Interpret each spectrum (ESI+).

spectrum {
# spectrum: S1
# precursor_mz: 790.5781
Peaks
184.074 <100%>
185.078 <6%>
603.535 <13%>
604.529 <7%>
607.509 <5%>
731.500 <13%> C41H73NaO7P+ (loss of C3H9N)
790.578 <10%> C44H82NNaO7P+ (precursor)
}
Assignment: Ion formula probably C44H82NNaO7P+. Class: Glycerophospholipids. Confidence 0.74. Eluted at 510 s.

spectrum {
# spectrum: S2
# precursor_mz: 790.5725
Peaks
146.982 <32%>
184.074 <100%>
185.076 <5%>
603.535 <10%>
604.539 <7%>
607.499 <5%>
731.500 <38%> C41H73NaO7P+ (loss of C3H9N)
732.500 <15%>
733.521 <6%>
790.571 <35%> C44H82NNaO7P+ (precursor)
}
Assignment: Ion formula probably C44H82NNaO7P+. Class: Glycerophospholipids. Confidence 0.74. Eluted at 557 s.

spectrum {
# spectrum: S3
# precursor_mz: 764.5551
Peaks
123.118 <3%>
146.983 <21%>
184.074 <100%>
185.076 <3%>
279.267 <6%>
559.510 <5%> C37H67O3+
581.485 <3%>
705.484 <27%> C39H71NaO7P+ (loss of C3H9N)
706.486 <10%>
764.555 <20%> C42H80NNaO7P+ (precursor)
}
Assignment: Ion formula probably C42H80NNaO7P+. Confidence 0.64. Eluted at 515 s.

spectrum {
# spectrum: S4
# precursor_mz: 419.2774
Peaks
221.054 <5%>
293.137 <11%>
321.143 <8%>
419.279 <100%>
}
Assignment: Ion formula probably C23H40NaO5+. Eluted at 674 s.

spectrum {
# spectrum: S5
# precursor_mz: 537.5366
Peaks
200.952 <2%>
254.248 <3%>
281.298 <11%>
282.240 <2%>
282.280 <100%> C18H36NO+
283.284 <25%>
299.306 <21%> C18H39N2O+
300.310 <6%>
311.304 <3%>
}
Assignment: Tentatively N-[2-(hexadecanoylamino)ethyl]hexadecanamide, CCCCCCCCCCCCCCCC(=O)NCCNC(=O)CCCCCCCCCCCCCCC or a related isomer (C34H68N2O2, [M+H]+). Class: Fatty Acyls. Confidence 0.68. Eluted at 715 s.
Ranked candidates for C34H68N2O2 [M+H]+: N-[2-(hexadecanoylamino)ethyl]hexadecanamide, CCCCCCCCCCCCCCCC(=O)NCCNC(=O)CCCCCCCCCCCCCCC (68%); none of these (32%)

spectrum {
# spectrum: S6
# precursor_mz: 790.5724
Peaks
86.097 <7%> C5H12N+
146.982 <15%>
184.074 <100%>
185.075 <7%>
603.538 <8%>
607.502 <5%>
731.498 <24%> C41H73NaO7P+ (loss of C3H9N)
732.508 <12%> C41H74NaO7P+•
733.508 <6%>
790.574 <25%> C44H82NNaO7P+ (precursor)
}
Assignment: Ion formula probably C44H82NNaO7P+. Class: Glycerophospholipids. Confidence 0.74. Eluted at 563 s.

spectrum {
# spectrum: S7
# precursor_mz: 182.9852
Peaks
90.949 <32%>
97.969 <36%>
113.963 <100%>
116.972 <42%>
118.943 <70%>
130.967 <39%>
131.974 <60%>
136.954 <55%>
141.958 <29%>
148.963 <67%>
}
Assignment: Reads as inorganic or metal-containing ion. Confidence 0.80. Eluted at 799 s.

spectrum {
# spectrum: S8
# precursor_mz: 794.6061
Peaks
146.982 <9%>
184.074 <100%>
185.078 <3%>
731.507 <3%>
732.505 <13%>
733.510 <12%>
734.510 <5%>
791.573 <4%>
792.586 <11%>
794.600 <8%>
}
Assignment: Ion formula probably C46H85NO7P+. Class: Glycerophospholipids. Confidence 0.63. Eluted at 589 s.

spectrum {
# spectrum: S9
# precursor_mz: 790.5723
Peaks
146.983 <14%>
184.073 <100%>
185.075 <8%>
198.974 <4%>
603.531 <4%> C37H72NaO4+
607.502 <4%>
731.500 <20%> C41H73NaO7P+ (loss of C3H9N)
732.510 <6%>
733.513 <12%> C41H75NaO7P+ (loss of C3H7N)
790.575 <16%> C44H82NNaO7P+ (precursor)
}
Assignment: Ion formula probably C44H82NNaO7P+. Class: Glycerophospholipids. Confidence 0.74. Eluted at 594 s.

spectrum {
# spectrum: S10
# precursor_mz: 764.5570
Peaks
86.097 <3%>
125.001 <3%>
146.982 <8%>
184.074 <100%>
185.076 <4%>
279.266 <3%>
705.481 <14%> C39H71NaO7P+ (loss of C3H9N)
706.486 <7%>
707.483 <2%>
764.559 <12%> C42H80NNaO7P+ (precursor)
}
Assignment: Ion formula probably C42H80NNaO7P+. Confidence 0.64. Eluted at 546 s.

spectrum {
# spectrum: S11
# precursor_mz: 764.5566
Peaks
146.983 <14%>
184.074 <100%>
185.078 <7%>
279.267 <7%>
559.512 <5%>
577.536 <4%> C41H69O+
581.498 <4%>
705.483 <19%> C39H71NaO7P+ (loss of C3H9N)
706.483 <9%> C38H70NNaO7P+ (loss of C4H10)
764.558 <17%> C42H80NNaO7P+ (precursor)
}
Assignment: Ion formula probably C42H80NNaO7P+. Confidence 0.64. Eluted at 511 s.

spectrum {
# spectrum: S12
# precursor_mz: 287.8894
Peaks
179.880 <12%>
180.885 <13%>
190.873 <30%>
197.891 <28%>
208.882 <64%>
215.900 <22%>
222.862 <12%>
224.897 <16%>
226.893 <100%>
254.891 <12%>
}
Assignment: Reads as inorganic or metal-containing ion. Confidence 0.80. Eluted at 800 s.

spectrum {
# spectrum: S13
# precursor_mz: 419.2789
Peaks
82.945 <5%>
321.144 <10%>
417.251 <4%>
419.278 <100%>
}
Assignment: Ion formula probably C25H39O5+. Eluted at 669 s.

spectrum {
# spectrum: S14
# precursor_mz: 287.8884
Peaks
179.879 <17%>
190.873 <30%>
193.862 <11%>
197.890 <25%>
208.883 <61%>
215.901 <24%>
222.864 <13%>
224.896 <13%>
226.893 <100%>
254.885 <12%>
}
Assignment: Reads as inorganic or metal-containing ion. Confidence 0.80. Eluted at 804 s.

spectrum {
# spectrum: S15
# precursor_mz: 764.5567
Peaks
146.982 <11%>
184.073 <100%>
185.076 <9%>
561.528 <6%>
583.501 <4%>
705.486 <7%> C39H71NaO7P+ (loss of C3H9N)
707.499 <26%> C39H73NaO7P+ (loss of C3H7N)
708.505 <8%>
761.588 <6%>
764.556 <8%> C42H80NNaO7P+ (precursor)
}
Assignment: Ion formula probably C42H80NNaO7P+. Confidence 0.64. Eluted at 582 s.

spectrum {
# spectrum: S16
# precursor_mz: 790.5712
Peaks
146.982 <12%>
184.074 <100%>
185.075 <7%>
603.535 <11%>
604.538 <4%>
731.497 <16%> C41H73NaO7P+ (loss of C3H9N)
732.505 <10%>
788.613 <5%>
790.577 <14%> C44H82NNaO7P+ (precursor)
}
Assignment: Ion formula probably C44H82NNaO7P+. Class: Glycerophospholipids. Confidence 0.74. Eluted at 526 s.

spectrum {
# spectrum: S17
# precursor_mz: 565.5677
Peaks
158.962 <18%>
226.951 <16%>
281.295 <18%> C18H37N2+
282.280 <85%> C18H36NO+
283.283 <33%>
299.305 <24%> C18H39N2O+
309.325 <15%> C20H41N2+
310.312 <100%> C20H40NO+
311.315 <23%>
327.340 <19%>
}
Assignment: Likely N-[2-(hexadecanoylamino)ethyl]octadecanamide, CCCCCCCCCCCCCCCCCC(=O)NCCNC(=O)CCCCCCCCCCCCCCC or a close isomer (C36H72N2O2, [M+H]+). Class: Fatty Acyls. This scan alone may not settle the call. Confidence 0.73. Eluted at 785 s.
Ranked candidates for C36H72N2O2 [M+H]+: N-[2-(hexadecanoylamino)ethyl]octadecanamide, CCCCCCCCCCCCCCCCCC(=O)NCCNC(=O)CCCCCCCCCCCCCCC (73%); none of these (27%)

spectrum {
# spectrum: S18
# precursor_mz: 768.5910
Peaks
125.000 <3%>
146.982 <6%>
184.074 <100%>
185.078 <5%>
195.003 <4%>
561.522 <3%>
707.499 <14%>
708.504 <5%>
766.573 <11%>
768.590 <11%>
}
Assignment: Ion formula probably C44H83NO7P+. This ion alone may not settle the call. Confidence 0.56. Eluted at 577 s.

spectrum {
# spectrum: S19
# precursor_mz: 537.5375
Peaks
254.251 <1%>
281.296 <16%> C18H37N2+
282.280 <100%> C18H36NO+
283.284 <24%>
284.287 <2%>
299.307 <26%> C18H39N2O+
300.311 <4%>
535.327 <3%>
537.536 <3%> C34H69N2O2+ (precursor)
}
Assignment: Tentatively N-[2-(hexadecanoylamino)ethyl]hexadecanamide, CCCCCCCCCCCCCCCC(=O)NCCNC(=O)CCCCCCCCCCCCCCC or a related isomer (C34H68N2O2, [M+H]+). Class: Fatty Acyls. Confidence 0.68. Eluted at 716 s.
Ranked candidates for C34H68N2O2 [M+H]+: N-[2-(hexadecanoylamino)ethyl]hexadecanamide, CCCCCCCCCCCCCCCC(=O)NCCNC(=O)CCCCCCCCCCCCCCC (68%); none of these (32%)

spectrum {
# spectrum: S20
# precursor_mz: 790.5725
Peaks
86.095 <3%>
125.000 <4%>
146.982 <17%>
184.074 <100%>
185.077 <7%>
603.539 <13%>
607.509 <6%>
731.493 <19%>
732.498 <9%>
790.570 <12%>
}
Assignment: Ion formula probably C44H82NNaO7P+. Confidence 0.74. Eluted at 531 s.

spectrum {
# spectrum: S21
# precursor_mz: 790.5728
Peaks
146.981 <14%>
184.074 <100%>
185.079 <8%>
585.513 <4%>
603.535 <9%>
604.540 <4%>
607.505 <5%>
731.498 <18%> C41H73NaO7P+ (loss of C3H9N)
732.504 <9%>
790.573 <13%> C44H82NNaO7P+ (precursor)
}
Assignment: Ion formula probably C44H82NNaO7P+. Confidence 0.74. Eluted at 530 s.

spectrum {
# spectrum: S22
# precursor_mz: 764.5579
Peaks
146.982 <13%>
184.073 <100%>
185.077 <7%>
561.526 <8%> C37H69O3+
583.508 <5%>
705.484 <9%> C39H71NaO7P+ (loss of C3H9N)
706.488 <5%>
707.500 <27%> C39H73NaO7P+ (loss of C3H7N)
708.492 <8%> C38H72NNaO7P+ (loss of C4H8)
764.557 <9%> C42H80NNaO7P+ (precursor)
}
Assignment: Ion formula probably C42H80NNaO7P+. Confidence 0.64. Eluted at 579 s.

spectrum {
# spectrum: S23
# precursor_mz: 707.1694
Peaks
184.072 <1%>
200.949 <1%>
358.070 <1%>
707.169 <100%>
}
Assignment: Reads as siloxane background ion. This scan alone may not settle the call. Confidence 0.93. Eluted at 600 s.

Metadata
Acquired on: maXis
Run type: blank
Method: C18 RP-UHPLC, positive ESI, maXis Impact
Dataset: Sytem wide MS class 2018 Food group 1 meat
